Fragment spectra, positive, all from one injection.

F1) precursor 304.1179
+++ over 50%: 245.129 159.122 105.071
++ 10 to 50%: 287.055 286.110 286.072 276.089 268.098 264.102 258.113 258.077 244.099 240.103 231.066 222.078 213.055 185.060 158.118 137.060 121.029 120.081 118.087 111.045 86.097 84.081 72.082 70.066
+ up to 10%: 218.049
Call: Precursor loses C2H4 to 276.089, CH2O2 to 258.113, C2H6O to 258.077, C3H9NO2 to 213.055. Fragments with one fitting formula: 158.118 C8H16NO2+, 120.081 C8H10N+, 118.087 C5H12NO2+, 111.045 C6H7O2+, 105.071 C8H9+, 86.097 C5H12N+, 84.081 C5H10N+, 72.082 C4H10N+, 70.066 C4H8N+. Commonly read as 120.081 (phenylalanine immonium), 86.097 (leucine or isoleucine immonium), 70.066 (proline immonium), though other structures fit. Retention time: 528 s.

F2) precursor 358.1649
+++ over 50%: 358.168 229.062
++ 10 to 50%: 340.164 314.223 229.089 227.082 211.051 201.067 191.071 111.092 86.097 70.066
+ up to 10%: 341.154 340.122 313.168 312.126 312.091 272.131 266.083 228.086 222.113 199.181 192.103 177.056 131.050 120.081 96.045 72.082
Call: Fragments with one fitting formula: 120.081 C8H10N+, 111.092 C6H11N2+, 96.045 C5H6NO+, 86.097 C5H12N+, 70.066 C4H8N+. Commonly read as 86.097 (leucine or isoleucine immonium), 70.066 (proline immonium), though other structures fit. Retention time: 528 s.

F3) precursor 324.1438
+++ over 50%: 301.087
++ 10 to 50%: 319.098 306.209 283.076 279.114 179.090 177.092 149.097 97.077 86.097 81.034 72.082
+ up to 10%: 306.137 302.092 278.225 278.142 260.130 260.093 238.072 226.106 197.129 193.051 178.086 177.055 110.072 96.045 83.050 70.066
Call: Best ion formula, uncertain: C16H22NO6+. This spectrum alone may not be enough to confirm it. Retention time: 529 s.

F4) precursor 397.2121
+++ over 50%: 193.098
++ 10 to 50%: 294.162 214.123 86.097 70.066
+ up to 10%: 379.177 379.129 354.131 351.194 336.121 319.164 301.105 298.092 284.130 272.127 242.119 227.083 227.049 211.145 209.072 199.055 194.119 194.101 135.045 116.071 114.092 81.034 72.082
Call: Tentative formulas, best first: C23H29N2O4+ 0.69. If right, neutral C23H28N2O4, [M+H]+. If C23H29N2O4+: main product ions: 284.130 C17H18NO3+, 227.083 C13H11N2O2+, 214.123 C14H16NO+, 209.072 C13H9N2O+, 193.098 C10H13N2O2+, 86.097 C5H12N+, 81.034 C5H5O+, 70.066 C4H8N+. Retention time: 529 s.

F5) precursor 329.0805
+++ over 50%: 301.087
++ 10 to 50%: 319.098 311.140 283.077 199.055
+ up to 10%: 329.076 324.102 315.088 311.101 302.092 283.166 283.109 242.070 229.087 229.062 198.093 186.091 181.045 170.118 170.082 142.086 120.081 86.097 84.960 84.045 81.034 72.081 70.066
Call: Precursor loses CO to 301.087, CH2O2 to 283.077. Fragments with one fitting formula: 170.082 C8H12NO3+, 72.081 C4H10N+, 70.066 C4H8N+. Tentative formulas, best first: C13H17N2O6S+ 0.31. Retention time: 528 s.

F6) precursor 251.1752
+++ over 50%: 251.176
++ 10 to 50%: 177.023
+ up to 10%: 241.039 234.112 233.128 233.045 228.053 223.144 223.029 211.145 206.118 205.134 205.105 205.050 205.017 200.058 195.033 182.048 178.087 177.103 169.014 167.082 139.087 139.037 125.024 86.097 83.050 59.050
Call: Precursor loses C2H4 to 223.144, C2H6O to 205.134. Fragments with one fitting formula: 167.082 C8H11N2O2+, 139.087 C7H11N2O+, 86.097 C5H12N+. Retention time: 527 s.

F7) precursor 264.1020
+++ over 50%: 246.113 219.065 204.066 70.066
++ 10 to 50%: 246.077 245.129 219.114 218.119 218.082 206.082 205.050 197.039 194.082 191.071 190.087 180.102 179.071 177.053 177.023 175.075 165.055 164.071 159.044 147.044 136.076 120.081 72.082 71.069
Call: Reads as calcium adduct ion (CaC11H18N3O2+). Confidence 0.51. Retention time: 528 s.

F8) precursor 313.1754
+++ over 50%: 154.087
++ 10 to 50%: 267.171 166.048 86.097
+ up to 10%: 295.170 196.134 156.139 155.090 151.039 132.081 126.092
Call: Best ion formula, uncertain: C15H25N2O5+. Likely class: Carboxylic acids and derivatives. Confidence 0.66. Retention time: 528 s.
Peak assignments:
- 86.097 C5H12N+
- 132.081 C9H10N+
- 154.087 C8H12NO2+
- 156.139 C9H18NO+
- 267.171 C14H23N2O3+

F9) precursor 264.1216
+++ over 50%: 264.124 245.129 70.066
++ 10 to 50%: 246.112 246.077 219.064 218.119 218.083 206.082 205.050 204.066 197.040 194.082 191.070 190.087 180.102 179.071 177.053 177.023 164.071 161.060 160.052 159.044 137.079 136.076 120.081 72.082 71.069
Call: Precursor loses H2O to 246.112, C2H7N to 219.064, C3H9N to 205.050. Fragments with one fitting formula: 136.076 C8H10NO+, 120.081 C8H10N+, 72.082 C4H10N+, 70.066 C4H8N+. Commonly read as 136.076 (tyrosine immonium), 120.081 (phenylalanine immonium), 70.066 (proline immonium), though other structures fit. Retention time: 527 s.

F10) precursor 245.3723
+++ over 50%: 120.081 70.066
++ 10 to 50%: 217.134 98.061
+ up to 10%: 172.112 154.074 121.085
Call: No confident match or formula. Retention time: 529 s.

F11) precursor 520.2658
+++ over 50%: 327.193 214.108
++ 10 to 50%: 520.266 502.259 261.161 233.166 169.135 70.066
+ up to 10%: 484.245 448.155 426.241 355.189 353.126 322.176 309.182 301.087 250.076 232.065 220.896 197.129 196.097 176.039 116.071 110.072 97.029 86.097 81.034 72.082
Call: Ion C26H38N3O8+, likely [M+H]+ of C26H37N3O8; structure open. Confidence 0.82. Retention time: 527 s.
Peak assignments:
- 70.066 C4H8N+
- 72.082 C4H10N+
- 86.097 C5H12N+
- 110.072 C5H8N3+
- 169.135 C9H17N2O+
- 197.129 C10H17N2O2+
- 214.108 C10H16NO4+
- 233.166 C14H21N2O+
- 261.161 C15H21N2O2+
- 309.182 C16H25N2O4+
- 327.193 C16H27N2O5+
- 355.189 C17H27N2O6+
- 426.241 C24H32N3O4+
- 502.259 C26H36N3O7+
- 520.266 C26H38N3O8+ precursor

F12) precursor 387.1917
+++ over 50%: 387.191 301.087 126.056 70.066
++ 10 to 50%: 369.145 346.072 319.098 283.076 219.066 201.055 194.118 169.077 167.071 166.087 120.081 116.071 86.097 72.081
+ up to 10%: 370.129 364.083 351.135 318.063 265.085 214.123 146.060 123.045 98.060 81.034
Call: Fragments with one fitting formula: 146.060 C9H8NO+, 126.056 C6H8NO2+, 123.045 C7H7O2+, 120.081 C8H10N+, 116.071 C5H10NO2+, 98.060 C5H8NO+, 86.097 C5H12N+, 81.034 C5H5O+, 72.081 C4H10N+, 70.066 C4H8N+. Commonly read as 120.081 (phenylalanine immonium), 86.097 (leucine or isoleucine immonium), 70.066 (proline immonium), though other structures fit. Retention time: 529 s.

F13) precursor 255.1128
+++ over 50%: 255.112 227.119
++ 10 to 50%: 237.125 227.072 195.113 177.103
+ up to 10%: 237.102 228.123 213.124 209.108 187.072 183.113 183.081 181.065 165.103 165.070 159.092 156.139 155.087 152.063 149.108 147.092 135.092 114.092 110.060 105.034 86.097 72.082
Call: Precursor loses CO to 227.119. Fragments with one fitting formula: 165.103 C9H13N2O+, 159.092 C10H11N2+, 149.108 C9H13N2+, 135.092 C8H11N2+, 114.092 C6H12NO+, 110.060 C6H8NO+, 86.097 C5H12N+, 72.082 C4H10N+. Retention time: 529 s.

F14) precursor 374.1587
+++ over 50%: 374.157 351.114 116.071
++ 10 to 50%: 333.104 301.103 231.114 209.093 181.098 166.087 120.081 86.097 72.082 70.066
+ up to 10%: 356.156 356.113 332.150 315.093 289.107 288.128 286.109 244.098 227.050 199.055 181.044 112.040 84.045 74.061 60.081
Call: Fragments with one fitting formula: 166.087 C9H12NO2+, 120.081 C8H10N+, 116.071 C5H10NO2+, 86.097 C5H12N+, 74.061 C3H8NO+, 70.066 C4H8N+, 60.081 C3H10N+. Commonly read as 120.081 (phenylalanine immonium), 86.097 (leucine or isoleucine immonium), 70.066 (proline immonium), though other structures fit. Retention time: 527 s.

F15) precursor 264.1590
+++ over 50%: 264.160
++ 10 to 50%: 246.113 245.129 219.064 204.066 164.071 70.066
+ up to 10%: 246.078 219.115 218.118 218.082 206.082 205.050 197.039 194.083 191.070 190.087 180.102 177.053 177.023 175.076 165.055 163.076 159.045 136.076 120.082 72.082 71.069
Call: Ion formula C15H22NO3+; adduct and structure open. A better scan would help confirm this. Retention time: 528 s.

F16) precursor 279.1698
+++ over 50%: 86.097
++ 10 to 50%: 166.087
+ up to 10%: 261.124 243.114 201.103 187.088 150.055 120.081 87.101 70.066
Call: Tentatively H-Leu-Phe-OH, CC(C)CC(N)C(=O)NC(Cc1ccccc1)C(=O)O or a related isomer (C15H22N2O3, [M+H]+). Likely class: Carboxylic acids and derivatives. Confidence 0.50. Retention time: 528 s.
Chance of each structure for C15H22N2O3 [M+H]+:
- H-Leu-Phe-OH, CC(C)CC(N)C(=O)NC(Cc1ccccc1)C(=O)O, p=50%
- H-Ile-Phe, CCC(C)C(N)C(=O)NC(Cc1ccccc1)C(=O)O, p=6%
- not listed, p=44%
Peak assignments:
- 86.097 C5H12N+
- 120.081 C8H10N+
- 150.055 C8H8NO2+
- 166.087 C9H12NO2+

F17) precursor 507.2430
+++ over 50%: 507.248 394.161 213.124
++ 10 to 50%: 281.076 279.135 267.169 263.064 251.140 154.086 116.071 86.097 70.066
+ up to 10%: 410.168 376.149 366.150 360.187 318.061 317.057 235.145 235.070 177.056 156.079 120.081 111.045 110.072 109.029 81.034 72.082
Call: Fragments with one fitting formula: 120.081 C8H10N+, 116.071 C5H10NO2+, 111.045 C6H7O2+, 110.072 C5H8N3+, 81.034 C5H5O+. Retention time: 527 s.

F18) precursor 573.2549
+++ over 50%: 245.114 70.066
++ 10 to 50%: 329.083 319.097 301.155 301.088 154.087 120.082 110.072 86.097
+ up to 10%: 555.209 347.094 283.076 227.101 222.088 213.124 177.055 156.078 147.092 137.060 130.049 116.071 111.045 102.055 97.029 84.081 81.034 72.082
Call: Fragments with one fitting formula: 154.087 C8H12NO2+, 120.082 C8H10N+, 116.071 C5H10NO2+, 110.072 C5H8N3+, 86.097 C5H12N+, 72.082 C4H10N+. Commonly read as 120.082 (phenylalanine immonium), 86.097 (leucine or isoleucine immonium), though other structures fit. Retention time: 527 s.

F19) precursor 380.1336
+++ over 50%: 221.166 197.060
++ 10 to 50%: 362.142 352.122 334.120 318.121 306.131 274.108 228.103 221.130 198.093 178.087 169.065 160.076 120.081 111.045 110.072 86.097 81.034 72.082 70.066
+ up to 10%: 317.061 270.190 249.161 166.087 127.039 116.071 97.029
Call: Fragments with one fitting formula: 127.039 C6H7O3+, 120.081 C8H10N+, 116.071 C5H10NO2+, 111.045 C6H7O2+, 110.072 C5H8N3+, 97.029 C5H5O2+, 86.097 C5H12N+, 81.034 C5H5O+, 72.082 C4H10N+, 70.066 C4H8N+. Commonly read as 86.097 (leucine or isoleucine immonium), 70.066 (proline immonium), though other structures fit. Retention time: 528 s.

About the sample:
Source given for the study: cereal vinegar sediment (food)
Mass spectrometer: Q Exactive HF-X
Study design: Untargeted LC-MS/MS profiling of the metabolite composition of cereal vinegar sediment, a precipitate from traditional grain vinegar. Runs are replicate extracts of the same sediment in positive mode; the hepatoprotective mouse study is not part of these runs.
Material: cereal vinegar sediment
Method: positive mode, HSS T3, Q Exactive HF-X
Extract: 80% methanol
Data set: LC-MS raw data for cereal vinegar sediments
Tags: cereal vinegar sediment, LC-MS
Accession: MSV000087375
